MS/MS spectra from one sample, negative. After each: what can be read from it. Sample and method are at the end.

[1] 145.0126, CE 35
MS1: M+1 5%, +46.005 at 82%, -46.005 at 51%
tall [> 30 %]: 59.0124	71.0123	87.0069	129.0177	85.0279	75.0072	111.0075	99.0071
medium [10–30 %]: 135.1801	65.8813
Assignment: Best ion formula, uncertain: C5H5O5-. This ion alone may not settle the call. Much of the strong signal is not assigned to this ion. tR 354 s.

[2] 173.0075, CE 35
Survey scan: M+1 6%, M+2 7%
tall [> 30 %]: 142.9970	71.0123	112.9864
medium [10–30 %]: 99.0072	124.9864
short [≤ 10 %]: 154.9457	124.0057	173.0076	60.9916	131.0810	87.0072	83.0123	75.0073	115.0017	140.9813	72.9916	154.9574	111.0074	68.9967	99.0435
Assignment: The ion is C6H5O6-. A better scan would help confirm this. Much of the strong signal is not assigned to this ion. tR 372 s.

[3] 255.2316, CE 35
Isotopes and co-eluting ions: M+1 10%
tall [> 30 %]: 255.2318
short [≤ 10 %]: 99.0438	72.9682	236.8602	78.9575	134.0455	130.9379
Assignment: The ion is C16H31O2-. tR 375 s.

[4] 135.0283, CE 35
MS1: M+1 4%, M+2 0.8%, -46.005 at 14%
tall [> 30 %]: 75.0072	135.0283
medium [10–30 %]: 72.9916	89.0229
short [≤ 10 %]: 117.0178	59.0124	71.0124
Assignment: Losses from the precursor: CH2O2 to 89.0229, C2H4O2 to 75.0072. Formula: undetermined. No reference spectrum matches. tR 338 s.

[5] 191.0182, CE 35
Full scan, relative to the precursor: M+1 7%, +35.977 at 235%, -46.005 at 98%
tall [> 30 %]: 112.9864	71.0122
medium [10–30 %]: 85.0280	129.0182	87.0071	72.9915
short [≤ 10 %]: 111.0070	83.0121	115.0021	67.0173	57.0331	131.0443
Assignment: The ion is C6H7O7-. A better scan would help confirm this. Much of the strong signal is not assigned to this ion. tR 334 s.

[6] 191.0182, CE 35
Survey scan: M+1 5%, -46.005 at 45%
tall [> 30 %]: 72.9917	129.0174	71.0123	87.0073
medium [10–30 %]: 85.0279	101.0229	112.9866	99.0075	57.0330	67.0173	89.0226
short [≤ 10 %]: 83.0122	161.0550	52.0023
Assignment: The ion is C6H7O7-. Much of the strong signal is not assigned to this ion. tR 360 s.

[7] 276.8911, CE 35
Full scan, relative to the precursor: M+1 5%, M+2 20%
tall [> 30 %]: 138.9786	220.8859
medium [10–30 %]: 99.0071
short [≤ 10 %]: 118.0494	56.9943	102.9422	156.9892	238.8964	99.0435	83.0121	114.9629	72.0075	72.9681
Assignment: Reads as inorganic or metal-containing ion. tR 369 s.

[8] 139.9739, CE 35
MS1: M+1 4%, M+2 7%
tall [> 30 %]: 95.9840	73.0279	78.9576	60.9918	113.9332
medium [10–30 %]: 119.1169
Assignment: Reads as inorganic or metal-containing ion. A better scan would help confirm this. tR 351 s.

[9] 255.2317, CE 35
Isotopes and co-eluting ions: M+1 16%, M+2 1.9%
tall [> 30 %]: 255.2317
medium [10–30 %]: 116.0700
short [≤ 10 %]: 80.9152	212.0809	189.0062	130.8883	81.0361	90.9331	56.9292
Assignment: Best ion formula, uncertain: C16H31O2-. tR 315 s.

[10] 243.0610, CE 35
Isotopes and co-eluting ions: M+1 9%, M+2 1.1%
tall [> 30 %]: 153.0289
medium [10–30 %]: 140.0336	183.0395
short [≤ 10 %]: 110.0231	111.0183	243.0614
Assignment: The ion is C9H11N2O6-. tR 315 s.

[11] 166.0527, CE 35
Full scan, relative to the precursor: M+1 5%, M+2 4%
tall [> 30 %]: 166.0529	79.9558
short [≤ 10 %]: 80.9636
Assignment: Reads as inorganic or metal-containing ion. A better scan would help confirm this. tR 357 s.

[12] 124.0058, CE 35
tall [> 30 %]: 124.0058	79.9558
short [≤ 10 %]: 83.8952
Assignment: Reads as inorganic or metal-containing ion. A better scan would help confirm this. tR 360 s.

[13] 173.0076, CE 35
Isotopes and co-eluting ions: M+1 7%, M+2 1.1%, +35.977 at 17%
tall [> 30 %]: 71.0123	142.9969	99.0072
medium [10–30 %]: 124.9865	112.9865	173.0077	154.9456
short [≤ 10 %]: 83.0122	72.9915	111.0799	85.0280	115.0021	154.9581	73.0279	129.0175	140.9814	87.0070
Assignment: The ion is C6H5O6-. A better scan would help confirm this. Much of the strong signal is not assigned to this ion. tR 331 s.

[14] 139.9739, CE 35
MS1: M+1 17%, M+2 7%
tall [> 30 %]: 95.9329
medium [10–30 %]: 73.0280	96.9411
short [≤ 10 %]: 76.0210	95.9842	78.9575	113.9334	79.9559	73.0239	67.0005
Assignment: Reads as inorganic or metal-containing ion. tR 325 s.

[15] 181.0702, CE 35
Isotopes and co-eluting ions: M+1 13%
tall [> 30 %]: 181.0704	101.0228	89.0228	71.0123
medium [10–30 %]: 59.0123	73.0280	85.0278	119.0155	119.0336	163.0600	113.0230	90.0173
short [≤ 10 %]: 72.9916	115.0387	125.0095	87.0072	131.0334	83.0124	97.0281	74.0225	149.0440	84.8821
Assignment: Best ion formula, uncertain: C6H13O6-. The call may need more than this one scan. Much of the strong signal is not assigned to this ion. tR 393 s.

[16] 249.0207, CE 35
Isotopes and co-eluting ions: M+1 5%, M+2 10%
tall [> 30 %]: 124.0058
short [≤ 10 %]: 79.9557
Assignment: Best ion formula, uncertain: C4H13N2O6S2-. Much of the strong signal is not assigned to this ion. tR 380 s.

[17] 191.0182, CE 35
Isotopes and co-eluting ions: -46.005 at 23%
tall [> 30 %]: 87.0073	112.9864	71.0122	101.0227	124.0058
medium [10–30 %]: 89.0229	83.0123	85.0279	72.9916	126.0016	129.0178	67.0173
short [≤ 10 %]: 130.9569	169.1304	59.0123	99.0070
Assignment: Best ion formula, uncertain: C6H7O7-. The call may need more than this one scan. Much of the strong signal is not assigned to this ion. tR 383 s.

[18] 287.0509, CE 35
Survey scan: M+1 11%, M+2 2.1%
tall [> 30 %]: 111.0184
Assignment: Best ion formula, uncertain: C10H11N2O8-. A better scan would help confirm this. tR 328 s.

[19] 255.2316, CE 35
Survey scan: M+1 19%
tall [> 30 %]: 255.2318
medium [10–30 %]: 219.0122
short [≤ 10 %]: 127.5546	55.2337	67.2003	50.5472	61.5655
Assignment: Best ion formula, uncertain: C16H31O2-. A better scan would help confirm this. tR 344 s.

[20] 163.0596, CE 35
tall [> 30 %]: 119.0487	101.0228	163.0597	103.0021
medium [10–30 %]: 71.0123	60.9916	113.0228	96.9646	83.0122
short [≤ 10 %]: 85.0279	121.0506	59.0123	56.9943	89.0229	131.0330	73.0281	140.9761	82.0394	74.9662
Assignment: The ion is C6H11O5-. A better scan would help confirm this. Much of the strong signal is not assigned to this ion. The spectrum may be mixed. tR 328 s.

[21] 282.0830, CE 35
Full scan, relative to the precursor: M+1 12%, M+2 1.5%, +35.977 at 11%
tall [> 30 %]: 150.0405 [C4H8NO5- loss of C6H4N4]
short [≤ 10 %]: 133.0138 [C4H5O5- loss of C6H7N5]	282.0834 [precursor]
Assignment: [M-H]- of C10H13N5O5; probably Guanosine, Nc1nc2c(ncn2C2OC(CO)C(O)C2O)c(=O)[nH]1 or a near isomer. tR 347 s.
Possible structures for C10H13N5O5 [M-H]- (probability): Guanosine, Nc1nc2c(ncn2C2OC(CO)C(O)C2O)c(=O)[nH]1: 26%; Nc1nc2c(ncn2C2(O)COC(CO)C2O)c(=O)[nH]1: 4%; something else: 70%

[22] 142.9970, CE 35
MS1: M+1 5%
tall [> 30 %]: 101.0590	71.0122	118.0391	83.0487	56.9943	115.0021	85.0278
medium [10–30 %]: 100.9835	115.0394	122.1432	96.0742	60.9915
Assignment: Losses from the precursor: CO to 115.0021. Formula: undetermined. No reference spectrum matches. tR 318 s.

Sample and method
Organism or sample type: Mus musculus
Acquired on: Thermo Q Exactive Orbitrap
Study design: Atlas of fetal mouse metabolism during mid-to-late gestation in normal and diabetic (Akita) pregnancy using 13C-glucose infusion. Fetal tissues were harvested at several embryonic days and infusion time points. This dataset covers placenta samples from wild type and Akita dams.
Sample metadata: method: HILIC, polarity switching, 13C-glucose tracing; genotype: wild type; material: placenta; chromatography: HILIC; SeQuant ZIC-HILIC (150 x 2.1mm,5um)
Dataset: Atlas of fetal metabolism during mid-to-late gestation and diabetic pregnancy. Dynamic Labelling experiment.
